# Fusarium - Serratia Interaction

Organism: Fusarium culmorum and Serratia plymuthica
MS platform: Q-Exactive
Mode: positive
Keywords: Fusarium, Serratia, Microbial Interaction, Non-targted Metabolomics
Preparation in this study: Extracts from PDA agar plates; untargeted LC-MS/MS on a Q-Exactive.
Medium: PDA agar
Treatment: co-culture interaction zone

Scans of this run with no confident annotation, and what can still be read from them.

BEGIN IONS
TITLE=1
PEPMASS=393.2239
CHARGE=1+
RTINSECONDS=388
85.029 4
86.097 30 C5H12N+
100.112 3
114.091 100 C6H12NO+
128.107 63 C7H14NO+
132.102 5 C6H14NO2+
150.092 4
174.113 4
212.128 4
227.175 12 C12H23N2O2+ (C5H10O6 lost)
231.171 18 C11H23N2O3+ (C6H10O5 lost)
255.171 4 C13H23N2O3+ (C4H10O5 lost)
273.181 73 C13H25N2O4+ (C4H8O4 lost)
309.180 18 C16H25N2O4+ (CH8O4 lost)
311.068 3
329.079 4
375.210 4
END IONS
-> C17H33N2O8+; most likely C17H32N2O8 as [M+H]+. No structure assigned.

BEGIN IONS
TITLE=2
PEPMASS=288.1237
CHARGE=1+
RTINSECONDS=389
103.054 20 C8H7+ (C8H11NO4 lost)
108.045 6 C6H6NO+ (C10H12O3 lost)
121.065 100 C8H9O+ (C8H9NO3 lost)
124.040 8 C6H6NO2+ (C10H12O2 lost)
126.055 7 C6H8NO2+ (C10H10O2 lost)
131.049 38 C9H7O+ (C7H11NO3 lost)
135.080 9 C9H11O+ (C7H7NO3 lost)
163.075 16 C10H11O2+ (C6H7NO2 lost)
288.123 59 precursor
END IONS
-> Best ion formula, uncertain: C16H18NO4+.

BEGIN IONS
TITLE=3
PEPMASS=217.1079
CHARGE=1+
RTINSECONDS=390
81.034 4 C5H5O+ (C5H12O4 lost)
99.044 12 C5H7O2+ (C5H10O3 lost)
101.060 100 C5H9O2+ (C5H8O3 lost)
127.039 31 C6H7O3+ (C4H10O2 lost)
145.049 11 C6H9O4+ (C4H8O lost)
153.091 5 C9H13O2+ (CH2O2 + H2O lost)
155.071 6 C8H11O3+ (C2H6O2 lost)
155.107 5 C9H15O2+ (CH2O3 lost)
199.097 19 C10H15O4+ (H2O lost)
END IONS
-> Best ion formula, uncertain: C10H17O5+.

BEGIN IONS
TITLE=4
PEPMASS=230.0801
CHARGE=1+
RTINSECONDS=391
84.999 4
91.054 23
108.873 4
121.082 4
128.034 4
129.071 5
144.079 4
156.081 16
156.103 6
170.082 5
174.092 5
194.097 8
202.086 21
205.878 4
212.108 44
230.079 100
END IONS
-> Mass differences fit CO to 202.086, C2H2O3 to 156.081. Low-mass fragments fit 156.081 C11H10N+, 129.071 C10H9+, 128.034 C5H6NO3+, 91.054 C7H7+. No formula scored well. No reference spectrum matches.

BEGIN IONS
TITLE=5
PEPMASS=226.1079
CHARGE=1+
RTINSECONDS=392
84.960 52
101.060 4 C5H9O2+ (C6H7NO2 lost)
112.039 100 C5H6NO2+ (C6H10O2 lost)
114.957 8
143.997 27
161.971 14
162.008 82
180.018 10
180.102 79 C10H14NO2+ (CH2O2 lost)
208.097 72 C11H14NO3+ (H2O lost)
226.108 61 precursor
END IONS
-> C11H16NO4+; most likely C11H15NO4 as [M+H]+. No structure assigned. This scan alone may not settle the call.

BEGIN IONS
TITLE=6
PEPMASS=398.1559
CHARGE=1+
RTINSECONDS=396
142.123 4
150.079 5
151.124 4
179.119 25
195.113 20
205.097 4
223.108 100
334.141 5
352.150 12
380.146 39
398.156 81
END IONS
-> Mass differences fit H2O to 380.146, CH2O2 to 352.150. Tentative formulas, best first: C17H24N3O8+ (score 0.83, explains 100%). If right, neutral C17H23N3O8, [M+H]+. If C17H24N3O8+: peaks explained: 380.146 C17H22N3O7+, 352.150 C16H22N3O6+, 334.141 C16H20N3O5+, 223.108 C11H15N2O3+, 195.113 C10H15N2O2+, 179.119 C10H15N2O+, 142.123 C8H16NO+. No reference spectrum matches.

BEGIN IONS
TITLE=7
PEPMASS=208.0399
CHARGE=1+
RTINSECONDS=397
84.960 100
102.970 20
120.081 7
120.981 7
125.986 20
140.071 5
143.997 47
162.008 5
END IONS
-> Likely calcium adduct ion: CaC7H10N3O2+.

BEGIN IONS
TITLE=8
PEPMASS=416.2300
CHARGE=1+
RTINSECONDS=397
81.070 8 C6H9+
84.081 5 C5H10N+
99.044 5 C5H7O2+
102.091 8 C5H12NO+
115.039 5 C5H7O3+
123.117 27 C9H15+
159.066 23 C7H11O4+
202.107 3
216.124 100 C10H18NO4+
416.229 49 precursor
END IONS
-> C20H34NO8+; most likely C20H33NO8 as [M+H]+. No structure assigned.
Possible structures for C20H33NO8 [M+H]+ (probability): COC(=O)CCC(=O)OCCN1C(C)(C)CC(OC(=O)CCC(=O)O)CC1(C)C (in silico) (0.13) | none of these (0.87)

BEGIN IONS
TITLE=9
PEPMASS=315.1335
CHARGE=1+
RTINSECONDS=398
156.139 44
185.071 6 C11H9N2O+ (C6H10O3 lost)
211.087 11 C13H11N2O+ (C4H8O3 lost)
235.087 4
239.082 12 C14H11N2O2+ (C3H8O2 lost)
247.087 8 C16H11N2O+ (CH8O3 lost)
265.098 3
283.108 100 C16H15N2O3+ (CH4O lost)
315.134 4 precursor
END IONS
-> Best ion formula, uncertain: C17H19N2O4+.

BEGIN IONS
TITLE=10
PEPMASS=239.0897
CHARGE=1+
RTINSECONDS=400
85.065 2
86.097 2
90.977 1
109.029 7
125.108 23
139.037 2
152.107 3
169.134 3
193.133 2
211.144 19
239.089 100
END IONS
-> Best ion formula, uncertain: C10H16NaO5+. This ion alone may not settle the call.

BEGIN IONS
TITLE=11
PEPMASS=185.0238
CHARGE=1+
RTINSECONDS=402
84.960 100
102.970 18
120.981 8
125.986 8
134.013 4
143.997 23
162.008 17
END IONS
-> Likely calcium adduct ion: CaC5H9N2O3+.

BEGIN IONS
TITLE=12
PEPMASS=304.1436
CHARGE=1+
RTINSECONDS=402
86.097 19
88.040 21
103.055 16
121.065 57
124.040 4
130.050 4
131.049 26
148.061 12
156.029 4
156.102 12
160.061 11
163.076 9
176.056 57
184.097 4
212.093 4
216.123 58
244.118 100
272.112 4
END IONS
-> Low-mass fragments fit 103.055 C8H7+, 88.040 C3H6NO2+, 86.097 C5H12N+. No formula scored well. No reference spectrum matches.

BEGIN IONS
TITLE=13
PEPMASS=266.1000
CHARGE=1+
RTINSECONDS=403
101.024 14 C4H5O3+ (C7H12NNaO2 lost)
103.054 4
120.081 100 C8H10N+ (C3H7NaO5 lost)
131.049 7 C9H7O+ (C2H10NNaO4 lost)
166.087 24 C9H12NO2+ (C2H5NaO3 lost)
184.076 5
202.087 33
210.160 8
220.098 9
230.081 5
248.092 11
266.103 4 precursor
END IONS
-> Best ion formula, uncertain: C11H17NNaO5+. This ion alone may not settle the call.

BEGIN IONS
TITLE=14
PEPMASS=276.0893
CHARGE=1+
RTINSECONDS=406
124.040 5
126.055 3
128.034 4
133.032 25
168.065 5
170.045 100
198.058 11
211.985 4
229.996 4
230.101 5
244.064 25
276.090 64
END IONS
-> Likely calcium adduct ion: CaC11H16N4O2+.

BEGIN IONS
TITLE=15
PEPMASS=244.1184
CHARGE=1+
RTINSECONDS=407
82.065 17 C5H8N+ (C6H10O5 lost)
85.029 8 C4H5O2+ (C7H13NO3 lost)
87.027 5
101.060 20 C5H9O2+ (C6H9NO3 lost)
122.060 12 C7H8NO+ (C4H10O4 lost)
127.039 5 C6H7O3+ (C5H11NO2 lost)
128.071 9 C6H10NO2+ (C5H8O3 lost)
133.032 34
142.050 5 C6H8NO3+ (C5H10O2 lost)
156.066 5 C7H10NO3+ (C4H8O2 lost)
166.086 7 C9H12NO2+ (C2H6O3 lost)
168.066 5 C8H10NO3+ (C3H8O2 lost)
184.097 11 C9H14NO3+ (C2H4O2 lost)
198.113 11 C10H16NO3+ (CH2O2 lost)
212.092 7 C10H14NO4+ (CH4O lost)
216.069 24
216.124 4 C10H18NO4+ (CO lost)
244.118 100 precursor
END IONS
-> Best ion formula, uncertain: C11H18NO5+. This scan alone may not settle the call.

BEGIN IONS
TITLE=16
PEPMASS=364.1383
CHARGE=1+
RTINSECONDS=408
143.032 22 C4H8NaO4+
186.007 9
212.068 5 C11H11NNaO2+ (C5H12O5 lost)
244.095 100 C12H15NNaO3+ (C4H8O4 lost)
256.032 8
274.043 4
364.139 53 precursor
END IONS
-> C16H23NNaO7+; most likely C16H23NO7 as [M+Na]+. No structure assigned. This scan alone may not settle the call.
Possible structures for C16H23NO7 [M+Na]+ (probability): COc1cc(C=CCNC(C=O)C(O)C(O)C(O)CO)ccc1O (0.26) | COC(=O)C(Cc1ccccc1)NC(C=O)C(O)C(O)C(O)CO (in silico) (0.08) | none of these (0.66)

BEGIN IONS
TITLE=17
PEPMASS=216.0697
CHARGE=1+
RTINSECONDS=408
87.027 12 C4H7S+ (C5H7NO3 lost)
114.055 6 C5H8NO2+ (C4H6OS lost)
122.060 28 C7H8NO+ (C2H6O2S lost)
133.032 100 C5H9O2S+ (C4H5NO lost)
140.071 5 C7H10NO2+ (C2H4OS lost)
142.050 11 C6H8NO3+ (C3H6S lost)
142.123 8
168.066 13 C8H10NO3+ (CH4S lost)
170.064 8 C8H12NOS+ (CH2O2 lost)
198.132 11
216.069 66 precursor
END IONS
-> C9H14NO3S+; most likely C9H13NO3S as [M+H]+. No structure assigned.
Possible structures for C9H13NO3S [M+H]+ (probability): 2-(but-2-ynoylamino)-4-methylsulfanylbutanoic acid, CC#CC(=O)NC(CCSC)C(=O)O (0.18) | 2-(furan-2-ylamino)-4-methylsulfanylbutanoic acid, CSCCC(Nc1ccco1)C(=O)O (0.13) | none of these (0.69)

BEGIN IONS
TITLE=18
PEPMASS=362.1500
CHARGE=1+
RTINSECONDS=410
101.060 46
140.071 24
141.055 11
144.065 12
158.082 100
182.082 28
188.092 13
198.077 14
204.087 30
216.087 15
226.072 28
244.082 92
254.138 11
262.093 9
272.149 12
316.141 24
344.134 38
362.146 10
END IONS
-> Low-mass fragments fit 158.082 C7H12NO3+, 144.065 C6H10NO3+, 141.055 C7H9O3+. No formula scored well. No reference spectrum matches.

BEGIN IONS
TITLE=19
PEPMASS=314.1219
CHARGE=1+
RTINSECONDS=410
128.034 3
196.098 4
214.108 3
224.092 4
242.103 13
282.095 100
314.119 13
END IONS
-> Mass differences fit CH4O to 282.095. Tentative formulas, best first: C12H21NNaO7+ (score 0.17, explains 78%). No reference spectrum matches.

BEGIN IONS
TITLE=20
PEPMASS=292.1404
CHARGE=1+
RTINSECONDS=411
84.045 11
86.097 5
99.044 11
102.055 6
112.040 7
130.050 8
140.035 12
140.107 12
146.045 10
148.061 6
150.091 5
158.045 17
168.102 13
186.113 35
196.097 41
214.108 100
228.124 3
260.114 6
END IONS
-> Tentative formulas, best first: C12H22NO7+ (score 0.55, explains 100%). If C12H22NO7+: fragments: 260.114 C11H18NO6+, 214.108 C10H16NO4+, 196.097 C10H14NO3+, 186.113 C9H16NO3+, 168.102 C9H14NO2+, 158.045 C6H8NO4+, 150.091 C9H12NO+, 99.044 C5H7O2+. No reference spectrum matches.

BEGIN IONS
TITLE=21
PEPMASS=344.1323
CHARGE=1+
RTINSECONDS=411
105.070 8 C8H9+
168.100 7 C7H15NNaO2+ (C6H8O6 lost)
183.112 3
224.089 10 C9H15NNaO4+ (C4H8O4 lost)
226.105 4 C9H17NNaO4+ (C4H6O4 lost)
244.080 3
303.072 7
312.105 72 C12H19NNaO7+ (CH4O lost)
326.118 4
344.131 100 precursor
END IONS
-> C13H23NNaO8+; most likely C13H23NO8 as [M+Na]+. No structure assigned. This scan alone may not settle the call.

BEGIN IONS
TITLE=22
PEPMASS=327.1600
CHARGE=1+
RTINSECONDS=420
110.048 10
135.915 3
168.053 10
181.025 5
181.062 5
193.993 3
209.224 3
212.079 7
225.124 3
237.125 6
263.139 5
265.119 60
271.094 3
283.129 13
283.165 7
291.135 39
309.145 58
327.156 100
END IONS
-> Likely calcium adduct ion: CaC14H27N2O4+.

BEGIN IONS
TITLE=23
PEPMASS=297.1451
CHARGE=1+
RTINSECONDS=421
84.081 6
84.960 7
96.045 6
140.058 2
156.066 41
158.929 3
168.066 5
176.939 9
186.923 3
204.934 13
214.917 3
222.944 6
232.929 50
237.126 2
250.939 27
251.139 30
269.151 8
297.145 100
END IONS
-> Best ion formula, uncertain: C14H21N2O5+. This scan alone may not settle the call.

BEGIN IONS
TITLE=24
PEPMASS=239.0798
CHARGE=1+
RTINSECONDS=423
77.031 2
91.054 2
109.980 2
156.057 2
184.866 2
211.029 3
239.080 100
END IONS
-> The ion is C12H12N2NaO2+. This ion alone may not settle the call.

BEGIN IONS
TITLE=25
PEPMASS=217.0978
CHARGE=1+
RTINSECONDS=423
100.039 100 C4H6NO2+ (C8H7N lost)
118.065 48 C8H8N+ (C4H5NO2 lost)
130.065 23 C9H8N+ indolylmethyl (quinolinium)
157.076 38 C10H9N2+ (C2H4O2 lost)
158.060 33 C10H8NO+ (C2H5NO lost)
171.092 6 C11H11N2+ (CH2O2 lost)
175.087 72 C10H11N2O+ (C2H2O lost)
217.096 9 precursor
END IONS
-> [M+H]+ of C12H12N2O2, probably N-Acetyl-beta-oxotryptamine, CC(=O)NCC(=O)c1c[nH]c2ccccc12.
Possible structures for C12H12N2O2 [M+H]+ (probability): N-Acetyl-beta-oxotryptamine, CC(=O)NCC(=O)c1c[nH]c2ccccc12 (0.70) | N-[(1S)-1-(1H-indol-3-yl)-2-oxoethyl]acetamide, CC(=O)NC(C=O)c1c[nH]c2ccccc12 (0.04) | none of these (0.26)
